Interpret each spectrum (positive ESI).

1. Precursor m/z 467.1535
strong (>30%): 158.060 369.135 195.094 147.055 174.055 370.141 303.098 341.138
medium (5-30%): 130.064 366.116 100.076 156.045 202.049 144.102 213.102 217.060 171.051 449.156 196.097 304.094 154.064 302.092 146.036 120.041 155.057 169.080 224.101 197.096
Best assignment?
The ion is C22H27O11+. A better scan would help confirm this. Some main peaks are unassigned, so the spectrum may be mixed. tR 2.4 min.

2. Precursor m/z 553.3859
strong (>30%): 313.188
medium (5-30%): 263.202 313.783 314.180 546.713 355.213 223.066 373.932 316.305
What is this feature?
Ion formula probably C30H58NaO5S+. This ion alone may not settle the call. tR 5.8 min.

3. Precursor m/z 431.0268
strong (>30%): 399.003 [C17H13Cl2O7+] 366.978 [C16H9Cl2O6+] 267.052 [C12H11O7+] 341.001 [C15H11Cl2O5+]
medium (5-30%): 252.028 296.977 254.253 310.991 [C14H9Cl2O4+] 339.984 338.984 [C15H9Cl2O5+] 307.038 [C15H12ClO5+] 295.968 205.016 [C9H11Cl2O+] 267.962 352.966 [C15H7Cl2O6+] 259.039 323.942 108.021 263.017 [C12H7O7+] 203.038 [C10H13Cl2+] 234.012 93.072 207.019 [C11H8ClO2+] 193.015 [C9H5O5+] 353.948 151.047 121.061 415.098
Identity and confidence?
Ion formula probably C18H17Cl2O8+. tR 3.4 min.

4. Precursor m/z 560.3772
strong (>30%): 103.040 [C4H7O3+] 147.081 [C10H11O+] 291.236 121.066 [C8H9O+] 133.083 87.043 [C4H7O2+] 560.380 [precursor] 285.168 [C15H25O5+] 305.033
medium (5-30%): 225.143 191.099 135.078 544.373 417.224 105.071 [C8H9+] 266.151 265.148 279.138 [C19H19O2+] 221.113 131.071 [C6H11O3+] 175.099 [C8H15O4+] 207.123 [C9H19O5+] 245.145 391.198 [C18H31O9+] 210.127 [C15H16N+] 509.161 91.045 223.130
Which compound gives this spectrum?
The ion is C29H54NO9+. A better scan would help confirm this. tR 4.2 min.

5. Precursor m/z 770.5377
strong (>30%): 671.457 [C40H63O8+] 185.119 [C10H17O3+] 689.469 [C40H65O9+] 125.097 [C8H13O+] 153.091 [C9H13O2+] 167.108 [C10H15O2+] 107.086 [C8H11+] 149.097 [C10H13O+] 770.543 [precursor]
medium (5-30%): 123.081 [C8H11O+] 265.183 672.460 121.100 [C9H13+] 237.150 [C14H21O3+] 461.324 [C28H45O5+] 690.469 207.139 [C13H19O2+] 721.496 [C41H69O10+] 722.504 335.219 [C20H31O4+] 653.453 135.084 205.126 247.172 [C16H23O2+] 229.148 331.231 415.139 143.107 [C8H15O2+]
What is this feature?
Ion formula probably C42H76NO11+. tR 5.3 min.

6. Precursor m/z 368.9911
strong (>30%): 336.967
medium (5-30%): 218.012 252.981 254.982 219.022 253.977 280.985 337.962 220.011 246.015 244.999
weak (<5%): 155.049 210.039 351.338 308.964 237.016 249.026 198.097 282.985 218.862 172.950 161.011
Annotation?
Likely inorganic or metal-containing ion. tR 3.8 min.

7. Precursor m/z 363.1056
strong (>30%): 299.053 [C16H11O6+] 272.067 287.092 [C16H15O5+] 201.056 [C12H9O3+] 257.045 [C14H9O5+] 229.052 [C13H9O4+] 331.080 [C17H15O7+] 271.062 [C15H11O5+]
medium (5-30%): 243.065 [C14H11O4+] 284.031 244.074 130.042 300.056 270.056 228.049 261.045 134.039 187.037 288.089 122.025 200.048 332.083 217.013 212.046 228.083 230.063 273.074 [C15H13O5+] 133.998
What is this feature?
[M+H]+ of C18H18O8; probably methyl asterrate, COC(=O)c1cc(O)cc(OC)c1Oc1cc(C)cc(O)c1C(=O)OC or a near isomer. Likely class: Benzene and substituted derivatives. tR 3.1 min.
Candidates for C18H18O8 [M+H]+, with the chance of each: methyl asterrate, COC(=O)c1cc(O)cc(OC)c1Oc1cc(C)cc(O)c1C(=O)OC: 25%; COC(=O)c1cc(O)c(C)cc1Oc1c(OC)cc(O)cc1C(=O)OC: 5%; COC(=O)c1ccc(OC)c(O)c1-c1c(C(=O)OC)ccc(OC)c1O: 3%; other: 67%

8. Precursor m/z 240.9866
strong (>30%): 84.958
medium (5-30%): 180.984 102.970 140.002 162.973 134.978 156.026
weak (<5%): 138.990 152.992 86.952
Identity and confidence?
Likely inorganic or metal-containing ion. tR 7.9 min.

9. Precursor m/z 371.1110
strong (>30%): 313.069 [C17H13O6+] 298.046
medium (5-30%): 270.049 287.053 [C15H11O6+] 297.038 [C16H9O6+] 272.028 299.050 314.071 269.044 [C15H9O5+] 371.114 [precursor] 281.041 301.070 [C16H13O6+] 280.036 282.048 286.042 295.060 [C17H11O5+]
weak (<5%): 188.045 252.038 288.057 242.055 253.049 [C15H9O4+] 241.049 273.033 285.037 255.024 285.075 353.100 283.053
Which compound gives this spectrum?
C20H19O7+; most likely C20H18O7 as [M+H]+. No structure assigned. Likely class: Benzopyrans. A better scan would help confirm this. tR 4.3 min.

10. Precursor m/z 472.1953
strong (>30%): 185.108 [C12H13N2+] 213.105 [C13H13N2O+] 242.094
medium (5-30%): 394.178 [C22H24N3O4+] 144.082 [C10H10N+] 199.083 [C7H11N4O3+] 454.195 243.104 [C15H15O3+] 168.078 [C7H10N3O2+] 186.115 338.113 [C18H16N3O4+] 171.085 214.089 [C13H12NO2+] 177.106 111.080 [C7H11O+] 167.084 [C13H11+] 88.901 204.126 185.038
weak (<5%): 248.093 280.149 188.067 [C6H10N3O4+] 241.052 223.056 130.026 [C3H4N3O3+] 207.117 [C16H15+] 254.101 223.945
Identity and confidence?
Ion formula probably C26H26N5O4+. A better scan would help confirm this. tR 2.7 min.
Candidates for C26H25N5O4 [M+H]+, with the chance of each: Norquinadoline A, CC(C)=C1NC(=O)C(CC2(O)c3ccccc3N3C(=O)C(C)NC32)n2c1nc1ccccc1c2=O: 35%; other: 65%

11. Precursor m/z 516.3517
strong (>30%): 103.037 121.066 [C8H9O+] 516.358 [precursor] 373.183 [C18H29O8+] 179.106 [C11H15O2+] 291.234 [C19H31O2+] 241.147 135.079 [C9H11O+] 374.193 131.069 [C6H11O3+]
medium (5-30%): 133.085 275.240 [C19H31O+] 149.098 271.158 113.064 93.070 [C7H9+] 107.033 [C3H7O4+] 315.190 209.118 [C12H17O3+] 218.162 85.103 [C6H13+] 87.046 [C4H7O2+] 177.091 [C11H13O2+] 251.131 163.121 148.067 295.194 [C17H27O4+] 161.094
Which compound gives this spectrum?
The ion is C27H50NO8+. A better scan would help confirm this. tR 4.1 min.

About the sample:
Mass spectrometer: Maxis II HD Bruker q-TOF
Study design: A spectral library of natural product standards from the NIH NGC collection, analysed by untargeted LC-MS/MS in positive ionization mode. Each run is a pooled well of pure compounds from a 96-well plate, so there are no experimental groups to compare.
Preparation in this study: Pooled pure compounds per plate column, analysed by LC-ESI-MS/MS on a Maxis II HD Bruker q-TOF in positive mode with one LC method.
Run type: standard
Title: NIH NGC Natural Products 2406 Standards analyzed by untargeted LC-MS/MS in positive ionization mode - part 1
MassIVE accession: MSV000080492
